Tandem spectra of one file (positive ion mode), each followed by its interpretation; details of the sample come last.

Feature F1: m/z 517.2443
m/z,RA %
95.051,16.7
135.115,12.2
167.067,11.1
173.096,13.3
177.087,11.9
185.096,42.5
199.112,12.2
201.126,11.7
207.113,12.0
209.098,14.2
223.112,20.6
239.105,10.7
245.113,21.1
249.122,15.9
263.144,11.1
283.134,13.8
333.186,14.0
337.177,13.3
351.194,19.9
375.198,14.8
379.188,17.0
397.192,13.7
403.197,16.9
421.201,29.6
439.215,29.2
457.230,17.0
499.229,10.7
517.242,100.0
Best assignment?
Ion formula probably C28H37O9+. (p = 0.82). RT = 256 s.
Possible structures for C28H36O9 [M+H]+ (probability): CC(=O)OC1CC(O)C23COC(O)C1(C)C2CC(O)C1(C)C3C(=O)CC2(C)C(c3ccoc3)CC3OC321 0.31; CC(=O)OC1CC(O)C23COC(O)C1(C)C2CC(O)C1(C)C2C(=O)CC(c4ccoc4)C2(C)CC(=O)C13 0.13; something else 0.56
Annotated peaks: 173.096 C12H13O+; 185.096 C13H13O+; 199.112 C14H15O+; 201.126 C14H17O+; 223.112 C16H15O+; 239.105 C16H15O2+; 283.134 C18H19O3+; 337.177 C22H25O3+; 351.194 C23H27O3+; 375.198 C18H31O8+; 379.188 C24H27O4+; 403.197 C19H31O9+; 421.201 C26H29O5+ (loss of C2H8O4); 499.229 C28H35O8+ (loss of H2O); 517.242 precursor

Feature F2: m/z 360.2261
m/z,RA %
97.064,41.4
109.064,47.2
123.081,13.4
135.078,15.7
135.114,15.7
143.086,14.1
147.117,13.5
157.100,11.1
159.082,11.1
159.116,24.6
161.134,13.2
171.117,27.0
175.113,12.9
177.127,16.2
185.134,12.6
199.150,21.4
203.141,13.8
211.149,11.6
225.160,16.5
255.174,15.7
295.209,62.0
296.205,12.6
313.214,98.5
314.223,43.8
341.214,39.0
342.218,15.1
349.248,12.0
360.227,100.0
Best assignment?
Low-mass fragments fit 171.117 C13H15+, 159.116 C12H15+, 157.100 C12H13+, 147.117 C11H15+, 123.081 C8H11O+. RT = 255 s

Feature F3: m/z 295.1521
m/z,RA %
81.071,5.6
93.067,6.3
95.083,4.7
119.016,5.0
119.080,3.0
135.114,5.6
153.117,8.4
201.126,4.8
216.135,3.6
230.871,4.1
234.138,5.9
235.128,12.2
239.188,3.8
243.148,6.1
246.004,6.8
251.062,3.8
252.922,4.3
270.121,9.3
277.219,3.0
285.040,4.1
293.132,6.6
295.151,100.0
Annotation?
Ion formula probably C14H24NaO5+. A better scan would help confirm this. RT = 260 s

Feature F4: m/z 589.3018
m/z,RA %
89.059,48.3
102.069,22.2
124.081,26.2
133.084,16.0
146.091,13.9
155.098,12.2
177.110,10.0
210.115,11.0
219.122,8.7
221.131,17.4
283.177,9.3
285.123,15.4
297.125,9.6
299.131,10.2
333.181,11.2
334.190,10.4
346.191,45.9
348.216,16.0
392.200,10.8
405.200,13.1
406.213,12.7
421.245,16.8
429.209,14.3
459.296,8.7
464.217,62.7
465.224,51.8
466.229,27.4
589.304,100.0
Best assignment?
Likely formula C33H40N4O6 ([M+H]+, ion C33H41N4O6+). A better scan would help confirm this. (p = 0.75). RT = 255 s.
Possible structures for C33H40N4O6 [M+H]+ (probability): C=CC1=C(C)C(CC2=NC(=Cc3[nH]c(CC4NC(=O)C(C)=C4CC)c(C)c3CCC(=O)O)C(CCC(=O)O)=C2C)NC1=O 0.27; CCC1=C(C)C(C=c2[nH]c(=Cc3[nH]c(CC4NC(=O)C(C)=C4CC)c(C)c3CCC(=O)O)c(CCC(=O)O)c2C)=NC1=O 0.04; CCC1=C(C)C(=O)N=C1C=c1[nH]c(=Cc2[nH]c(CC3NC(=O)C(CC)=C3C)c(C)c2CCC(=O)O)c(CCC(=O)O)c1C 0.03; something else 0.66
Annotated peaks: 146.091 C5H12N3O2+; 210.115 C14H14N2+•; 221.131 C17H17+; 283.177 C15H25NO4+•; 285.123 C16H17N2O3+; 299.131 C21H17NO+•; 333.181 C18H25N2O4+; 334.190 C21H24N3O+; 346.191 C22H24N3O+; 348.216 C20H30NO4+; 392.200 C28H26NO+; 405.200 C21H29N2O6+; 429.209 C22H29N4O5+; 464.217 C26H30N3O5+; 465.224 C28H33O6+; 589.304 precursor

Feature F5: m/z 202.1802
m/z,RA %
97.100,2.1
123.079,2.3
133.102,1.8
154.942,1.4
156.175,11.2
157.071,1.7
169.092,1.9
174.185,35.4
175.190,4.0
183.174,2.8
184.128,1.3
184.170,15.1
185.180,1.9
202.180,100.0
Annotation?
Likely formula C11H23NO2 ([M+H]+, ion C11H24NO2+). A better scan would help confirm this. (p = 0.88). RT = 262 s.
Annotated peaks: 97.100 C7H13+; 156.175 C10H22N+ (loss of CH2O2); 174.185 C10H24NO+ (loss of CO); 202.180 precursor

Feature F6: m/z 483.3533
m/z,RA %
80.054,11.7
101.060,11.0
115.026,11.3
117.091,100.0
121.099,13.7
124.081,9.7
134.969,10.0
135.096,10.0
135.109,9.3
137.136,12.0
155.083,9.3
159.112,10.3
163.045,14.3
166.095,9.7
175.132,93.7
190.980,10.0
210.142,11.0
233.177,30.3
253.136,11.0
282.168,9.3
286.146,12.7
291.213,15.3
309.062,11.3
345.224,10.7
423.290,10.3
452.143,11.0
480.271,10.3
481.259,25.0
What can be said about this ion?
[M+H]+ of C24H50O9, probably PPG (8), CC(O)COC(C)COC(C)COC(C)COC(C)COC(C)COC(C)COC(C)CO. RT = 263 s

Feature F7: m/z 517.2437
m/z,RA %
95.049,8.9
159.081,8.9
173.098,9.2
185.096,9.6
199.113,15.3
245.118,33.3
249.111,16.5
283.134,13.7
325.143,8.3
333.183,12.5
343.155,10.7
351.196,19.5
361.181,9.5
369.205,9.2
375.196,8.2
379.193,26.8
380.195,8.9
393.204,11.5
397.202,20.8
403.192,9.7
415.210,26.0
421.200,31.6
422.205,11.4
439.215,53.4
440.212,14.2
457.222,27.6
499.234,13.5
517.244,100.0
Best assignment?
Likely formula C28H36O9 ([M+H]+, ion C28H37O9+). (p = 0.94). RT = 257 s.
Annotated peaks: 95.049 C6H7O+; 159.081 C11H11O+; 185.096 C13H13O+; 245.118 C15H17O3+; 249.111 C14H17O4+; 283.134 C18H19O3+; 325.143 C20H21O4+; 333.183 C23H25O2+; 351.196 C23H27O3+; 369.205 C23H29O4+; 375.196 C25H27O3+; 379.193 C17H31O9+; 393.204 C25H29O4+; 397.202 C24H29O5+; 415.210 C24H31O6+; 421.200 C26H29O5+ (loss of C2H8O4); 457.222 C26H33O7+ (loss of C2H4O2); 499.234 C28H35O8+ (loss of H2O); 517.244 precursor

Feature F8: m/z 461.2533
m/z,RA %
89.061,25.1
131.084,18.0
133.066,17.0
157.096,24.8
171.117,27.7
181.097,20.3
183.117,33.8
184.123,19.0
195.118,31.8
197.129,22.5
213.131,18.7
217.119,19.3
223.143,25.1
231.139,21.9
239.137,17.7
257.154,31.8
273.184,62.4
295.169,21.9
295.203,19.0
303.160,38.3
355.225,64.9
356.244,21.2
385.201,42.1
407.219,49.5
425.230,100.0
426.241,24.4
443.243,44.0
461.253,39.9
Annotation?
Ion formula probably C26H37O7+. (p = 0.80). RT = 259 s.
Annotated peaks: 131.084 C10H11+; 183.117 C14H15+; 184.123 C14H16+•; 257.154 C17H21O2+; 273.184 C18H25O2+; 295.169 C20H23O2+; 295.203 C21H27O+; 303.160 C18H23O4+; 355.225 C23H31O3+; 385.201 C23H29O5+ (loss of C3H8O2); 407.219 C26H31O4+ (loss of 3 H2O); 425.230 C26H33O5+ (loss of 2 H2O); 426.241 C26H34O5+•; 443.243 C26H35O6+ (loss of H2O); 461.253 precursor

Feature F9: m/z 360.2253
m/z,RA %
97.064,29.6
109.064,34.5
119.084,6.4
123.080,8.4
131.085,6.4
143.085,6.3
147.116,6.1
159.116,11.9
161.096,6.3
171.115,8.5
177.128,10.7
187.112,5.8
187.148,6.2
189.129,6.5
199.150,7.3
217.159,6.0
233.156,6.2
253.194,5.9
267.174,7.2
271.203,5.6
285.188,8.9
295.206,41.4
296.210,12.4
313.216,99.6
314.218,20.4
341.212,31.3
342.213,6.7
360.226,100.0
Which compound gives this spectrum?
Low-mass fragments fit 159.116 C12H15+, 147.116 C11H15+, 143.085 C11H11+, 131.085 C10H11+, 119.084 C9H11+. RT = 256 s

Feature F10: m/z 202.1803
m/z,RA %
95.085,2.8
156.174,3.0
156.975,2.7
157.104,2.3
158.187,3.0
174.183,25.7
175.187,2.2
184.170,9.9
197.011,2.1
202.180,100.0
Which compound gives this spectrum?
The ion is C11H24NO2+. A better scan would help confirm this. RT = 260 s

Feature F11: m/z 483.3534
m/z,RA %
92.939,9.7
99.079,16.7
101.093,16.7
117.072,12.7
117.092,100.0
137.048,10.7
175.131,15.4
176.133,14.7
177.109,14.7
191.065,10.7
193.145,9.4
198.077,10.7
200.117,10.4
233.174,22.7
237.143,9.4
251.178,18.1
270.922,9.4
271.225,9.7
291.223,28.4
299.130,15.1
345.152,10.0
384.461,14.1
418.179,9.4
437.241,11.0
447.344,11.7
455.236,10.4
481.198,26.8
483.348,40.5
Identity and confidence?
Tentatively PPG (8), CC(O)COC(C)COC(C)COC(C)COC(C)COC(C)COC(C)COC(C)CO (C24H50O9, [M+H]+). Much of the strong signal is not assigned to this ion. RT = 264 s

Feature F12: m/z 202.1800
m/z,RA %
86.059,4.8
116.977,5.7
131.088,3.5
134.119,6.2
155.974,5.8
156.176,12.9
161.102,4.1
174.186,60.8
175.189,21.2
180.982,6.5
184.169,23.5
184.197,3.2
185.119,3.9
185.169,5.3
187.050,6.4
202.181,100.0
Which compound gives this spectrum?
Likely formula C11H23NO2 ([M+H]+, ion C11H24NO2+). A better scan would help confirm this. (p = 0.82). RT = 263 s.
Annotated peaks: 86.059 C4H8NO+; 174.186 C10H24NO+ (loss of CO); 184.169 C11H22NO+ (loss of H2O); 202.181 precursor

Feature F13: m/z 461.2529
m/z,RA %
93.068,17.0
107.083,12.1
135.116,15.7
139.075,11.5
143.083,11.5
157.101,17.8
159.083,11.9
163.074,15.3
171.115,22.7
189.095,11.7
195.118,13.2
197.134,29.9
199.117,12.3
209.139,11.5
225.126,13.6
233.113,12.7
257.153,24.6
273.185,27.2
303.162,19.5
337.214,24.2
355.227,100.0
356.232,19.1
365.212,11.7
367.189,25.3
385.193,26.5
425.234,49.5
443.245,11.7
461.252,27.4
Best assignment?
Ion formula probably C26H37O7+. (p = 0.83). RT = 258 s.
Possible structures for C26H36O7 [M+H]+ (probability): CC(=O)OC1CCC2(COC=O)C(CCC3C4C(O)CC(C5=CC(=O)OC5)C4(C)CCC32)C1 0.15; CC(=O)OC1CC2(O)C3CCC4CC(OC=O)CCC4(C)C3CCC2(C)C1C1=CC(=O)OC1 0.14; CC(=O)OC1CCC2(COC=O)C(CCC3C2CCC2(C)C(C4=CC(=O)OC4)CCC32O)C1 0.10; something else 0.61
Annotated peaks: 135.116 C10H15+; 139.075 C8H11O2+; 157.101 C12H13+; 163.074 C10H11O2+; 171.115 C13H15+; 209.139 C9H21O5+; 225.126 C16H17O+; 257.153 C17H21O2+; 273.185 C18H25O2+; 337.214 C23H29O2+; 355.227 C23H31O3+; 365.212 C24H29O3+ (loss of C2H8O4); 367.189 C23H27O4+ (loss of C3H10O3); 425.234 C26H33O5+ (loss of 2 H2O); 461.252 precursor

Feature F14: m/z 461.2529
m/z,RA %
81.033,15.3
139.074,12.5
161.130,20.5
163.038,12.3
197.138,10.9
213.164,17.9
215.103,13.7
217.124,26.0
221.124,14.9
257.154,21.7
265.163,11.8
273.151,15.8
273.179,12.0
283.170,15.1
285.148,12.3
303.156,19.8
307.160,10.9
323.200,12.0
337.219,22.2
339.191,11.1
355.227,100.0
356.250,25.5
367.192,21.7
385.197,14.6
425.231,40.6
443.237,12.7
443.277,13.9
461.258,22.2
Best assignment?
Ion formula probably C26H37O7+. A better scan would help confirm this. RT = 259 s

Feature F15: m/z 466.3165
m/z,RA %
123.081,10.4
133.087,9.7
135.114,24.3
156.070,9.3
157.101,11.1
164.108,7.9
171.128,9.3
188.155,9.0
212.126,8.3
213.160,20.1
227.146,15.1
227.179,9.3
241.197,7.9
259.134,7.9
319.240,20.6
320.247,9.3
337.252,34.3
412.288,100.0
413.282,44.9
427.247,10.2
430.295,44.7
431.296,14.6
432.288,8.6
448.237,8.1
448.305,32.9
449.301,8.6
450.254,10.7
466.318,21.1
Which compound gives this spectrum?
The ion is C26H44NO6+. RT = 255 s

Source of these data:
Sample origin: Homo sapiens
Mass spectrometer: maXis
Study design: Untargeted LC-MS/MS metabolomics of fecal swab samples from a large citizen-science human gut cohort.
Clinical group: healthy
Extract: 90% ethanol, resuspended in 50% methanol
Material: feces
Data set: AmericanGut3K dataset
